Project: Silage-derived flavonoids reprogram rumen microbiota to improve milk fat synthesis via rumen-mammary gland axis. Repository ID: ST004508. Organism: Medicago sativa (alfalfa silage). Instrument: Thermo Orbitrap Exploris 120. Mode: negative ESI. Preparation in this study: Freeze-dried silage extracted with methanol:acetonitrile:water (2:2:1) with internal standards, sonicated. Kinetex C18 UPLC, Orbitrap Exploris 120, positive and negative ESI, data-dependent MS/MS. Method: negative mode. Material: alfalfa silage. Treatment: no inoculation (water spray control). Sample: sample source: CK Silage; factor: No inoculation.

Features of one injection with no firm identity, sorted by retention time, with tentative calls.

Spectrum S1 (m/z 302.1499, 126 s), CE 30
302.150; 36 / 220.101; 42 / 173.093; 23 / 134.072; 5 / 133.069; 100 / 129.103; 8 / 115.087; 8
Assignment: Composition C16H20N3O3-; not identified further. The spectrum may be mixed.

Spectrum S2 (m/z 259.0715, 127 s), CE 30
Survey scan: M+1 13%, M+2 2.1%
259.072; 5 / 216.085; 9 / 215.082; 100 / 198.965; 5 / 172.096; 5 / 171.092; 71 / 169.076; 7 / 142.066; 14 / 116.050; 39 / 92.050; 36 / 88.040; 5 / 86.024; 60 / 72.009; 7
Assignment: [M-H]- of C13H12N2O4; best candidate, uncertain: O=C(O)C1Cc2c([nH]c3ccccc23)C(C(=O)O)N1. Confidence 0.64.
Peak formulas, by exact mass: 72.009: C2H2NO2-; 86.024: C3H4NO2-; 88.040: C3H6NO2-; 92.050: C6H6N-; 116.050: C8H6N-; 142.066: C10H8N-; 169.076: C11H9N2- (loss of C2H2O4); 171.092: C11H11N2- (loss of C2O4); 215.082: C12H11N2O2- (loss of CO2); 259.072: C13H11N2O4- (precursor)
Structure candidates for C13H12N2O4 [M-H]-, most likely first: O=C(O)C1Cc2c([nH]c3ccccc23)C(C(=O)O)N1 0.64; none of these 0.36

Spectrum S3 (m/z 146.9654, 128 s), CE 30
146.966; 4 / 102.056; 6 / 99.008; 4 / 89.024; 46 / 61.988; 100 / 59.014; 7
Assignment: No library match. Formula: undetermined. The spectrum may be mixed.

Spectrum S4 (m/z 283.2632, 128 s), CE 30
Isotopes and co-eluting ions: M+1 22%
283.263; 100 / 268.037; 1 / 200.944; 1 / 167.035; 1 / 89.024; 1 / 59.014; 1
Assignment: Best ion formula, uncertain: C18H35O2-.

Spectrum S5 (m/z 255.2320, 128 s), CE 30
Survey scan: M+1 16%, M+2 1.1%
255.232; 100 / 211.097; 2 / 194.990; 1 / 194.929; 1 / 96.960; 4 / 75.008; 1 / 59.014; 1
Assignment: Ion C16H31O2-, likely [M-H]- of C16H32O2; structure open.

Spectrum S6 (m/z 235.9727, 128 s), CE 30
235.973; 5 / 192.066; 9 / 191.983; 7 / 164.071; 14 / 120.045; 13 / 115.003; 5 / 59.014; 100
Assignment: Reads as salt cluster ion (C4H8NO6PK-). Confidence 0.97. The spectrum may be mixed.

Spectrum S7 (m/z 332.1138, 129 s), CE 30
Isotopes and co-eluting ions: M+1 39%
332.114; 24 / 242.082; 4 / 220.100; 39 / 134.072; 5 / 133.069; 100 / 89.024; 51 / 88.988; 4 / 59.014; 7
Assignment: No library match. Formula: undetermined. Small ions: 89.024 C3H5O3-, 59.014 C2H3O2-.

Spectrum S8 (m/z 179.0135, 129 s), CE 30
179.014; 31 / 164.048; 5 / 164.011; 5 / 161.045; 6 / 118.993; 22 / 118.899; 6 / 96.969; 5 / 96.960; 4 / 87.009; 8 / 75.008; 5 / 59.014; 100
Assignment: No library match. Formula: undetermined. Small ions: 87.009 C3H3O3-, 59.014 C2H3O2-. The spectrum may be mixed.

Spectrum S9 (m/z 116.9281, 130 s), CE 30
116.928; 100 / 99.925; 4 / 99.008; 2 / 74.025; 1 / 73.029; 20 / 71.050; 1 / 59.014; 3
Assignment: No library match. Formula: undetermined.

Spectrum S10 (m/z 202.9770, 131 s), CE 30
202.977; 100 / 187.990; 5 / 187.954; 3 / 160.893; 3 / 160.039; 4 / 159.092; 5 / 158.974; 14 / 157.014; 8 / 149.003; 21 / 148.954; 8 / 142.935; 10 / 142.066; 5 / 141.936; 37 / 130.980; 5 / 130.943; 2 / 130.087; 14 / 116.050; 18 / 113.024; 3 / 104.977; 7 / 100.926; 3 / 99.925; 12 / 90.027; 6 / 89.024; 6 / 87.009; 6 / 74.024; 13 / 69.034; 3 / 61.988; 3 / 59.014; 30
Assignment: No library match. Formula: undetermined. Small ions: 87.009 C3H3O3-. The spectrum may be mixed.

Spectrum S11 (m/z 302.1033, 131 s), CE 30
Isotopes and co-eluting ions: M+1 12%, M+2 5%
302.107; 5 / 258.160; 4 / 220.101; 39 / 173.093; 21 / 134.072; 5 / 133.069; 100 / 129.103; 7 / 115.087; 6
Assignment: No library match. Formula: undetermined. Small ions: 173.093 C7H13N2O3-, 129.103 C6H13N2O-, 115.087 C5H11N2O-.

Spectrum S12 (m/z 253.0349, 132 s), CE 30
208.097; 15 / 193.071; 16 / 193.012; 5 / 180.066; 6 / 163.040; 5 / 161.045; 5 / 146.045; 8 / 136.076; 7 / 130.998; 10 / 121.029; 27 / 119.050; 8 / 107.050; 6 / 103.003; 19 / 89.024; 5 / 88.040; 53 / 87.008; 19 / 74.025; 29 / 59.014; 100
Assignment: [M-H]- of C11H10O7; best candidate, uncertain: Benzoyl meso-tartaric acid, O=C(OC(C(=O)O)C(O)C(=O)O)c1ccccc1. Class: Benzene and substituted derivatives. This scan alone may not settle the call. Confidence 0.60. The spectrum may be mixed.
Peak formulas, by exact mass: 59.014: C2H3O2-; 87.008: C3H3O3-; 89.024: C3H5O3-; 103.003: C3H3O4-; 107.050: C7H7O-; 119.050: C8H7O-; 121.029: C7H5O2-; 130.998: C4H3O5-; 163.040: C9H7O3- (loss of C2H2O4)
Structure candidates for C11H10O7 [M-H]-, most likely first: Benzoyl meso-tartaric acid, O=C(OC(C(=O)O)C(O)C(=O)O)c1ccccc1 0.60; 4-benzoyloxy-2,3-dihydroxy-4-oxobutanoic acid, O=C(OC(=O)C(O)C(O)C(=O)O)c1ccccc1 0.07; none of these 0.33

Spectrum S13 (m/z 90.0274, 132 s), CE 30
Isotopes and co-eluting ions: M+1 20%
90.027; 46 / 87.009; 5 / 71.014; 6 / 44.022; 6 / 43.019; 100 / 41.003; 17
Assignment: Composition C3H5O3-; not identified further. What was isolated is the M+1 isotope of that ion. Confidence 0.98.

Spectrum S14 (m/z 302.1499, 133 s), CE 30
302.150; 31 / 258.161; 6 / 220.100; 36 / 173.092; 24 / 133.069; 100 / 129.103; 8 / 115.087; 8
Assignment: Composition C16H20N3O3-; not identified further. Much of the strong signal is not assigned to this ion. The spectrum may be mixed.

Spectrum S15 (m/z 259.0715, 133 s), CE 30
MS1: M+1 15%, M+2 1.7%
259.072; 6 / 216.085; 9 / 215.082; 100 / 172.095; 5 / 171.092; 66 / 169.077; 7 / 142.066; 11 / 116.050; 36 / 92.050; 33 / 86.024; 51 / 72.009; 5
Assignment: [M-H]- of C13H12N2O4; best candidate, uncertain: O=C(O)C1Cc2c([nH]c3ccccc23)C(C(=O)O)N1. Class: Harmala alkaloids. Confidence 0.64.
Peak formulas, by exact mass: 72.009: C2H2NO2-; 86.024: C3H4NO2-; 92.050: C6H6N-; 116.050: C8H6N-; 142.066: C10H8N-; 169.077: C11H9N2- (loss of C2H2O4); 171.092: C11H11N2- (loss of C2O4); 215.082: C12H11N2O2- (loss of CO2); 259.072: C13H11N2O4- (precursor)
Structure candidates for C13H12N2O4 [M-H]-, most likely first: O=C(O)C1Cc2c([nH]c3ccccc23)C(C(=O)O)N1 0.64; none of these 0.36

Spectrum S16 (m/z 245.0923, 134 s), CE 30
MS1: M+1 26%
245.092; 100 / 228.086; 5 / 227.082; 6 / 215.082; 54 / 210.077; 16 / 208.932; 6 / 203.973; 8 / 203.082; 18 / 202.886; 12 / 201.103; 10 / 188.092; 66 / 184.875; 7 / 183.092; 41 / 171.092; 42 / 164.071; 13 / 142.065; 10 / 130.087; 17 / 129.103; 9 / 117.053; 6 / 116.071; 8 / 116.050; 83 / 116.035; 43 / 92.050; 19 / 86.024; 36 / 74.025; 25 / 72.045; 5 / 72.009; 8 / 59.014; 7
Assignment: Ion C13H13N2O3-, likely [M-H]- of C13H14N2O3; structure open. Confidence 0.80.
Peak formulas, by exact mass: 59.014: C2H3O2-; 72.009: C2H2NO2-; 72.045: C3H6NO-; 74.025: C2H4NO2-; 86.024: C3H4NO2-; 92.050: C6H6N-; 116.035: C4H6NO3-; 116.050: C8H6N-; 142.065: C10H8N-; 164.071: C9H10NO2- (loss of C4H3NO); 171.092: C11H11N2- (loss of C2H2O3); 183.092: C12H11N2- (loss of CH2O3); 201.103: C12H13N2O- (loss of CO2); 203.082: C11H11N2O2- (loss of C2H2O); 215.082: C12H11N2O2- (loss of CH2O); 227.082: C13H11N2O2- (loss of H2O); 245.092: C13H13N2O3- (precursor)
Structure candidates for C13H14N2O3 [M-H]-, most likely first: N-Acetyltryptophan, CC(=O)NC(Cc1c[nH]c2ccccc12)C(=O)O 0.26; O=C(O)C1Cc2c([nH]c3ccccc23)C(CO)N1 0.08; none of these 0.66

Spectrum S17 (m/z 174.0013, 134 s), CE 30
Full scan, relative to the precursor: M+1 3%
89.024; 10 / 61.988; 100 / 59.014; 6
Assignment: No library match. Formula: undetermined.

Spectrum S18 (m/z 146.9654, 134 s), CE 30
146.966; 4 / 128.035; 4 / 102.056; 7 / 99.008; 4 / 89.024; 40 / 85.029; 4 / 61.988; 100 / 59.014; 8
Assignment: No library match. Formula: undetermined.

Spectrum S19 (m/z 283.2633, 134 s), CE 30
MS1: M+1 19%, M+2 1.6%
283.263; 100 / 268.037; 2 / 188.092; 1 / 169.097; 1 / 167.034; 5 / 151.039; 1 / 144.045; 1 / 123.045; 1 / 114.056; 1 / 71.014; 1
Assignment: Composition C18H35O2-; not identified further. This scan alone may not settle the call.
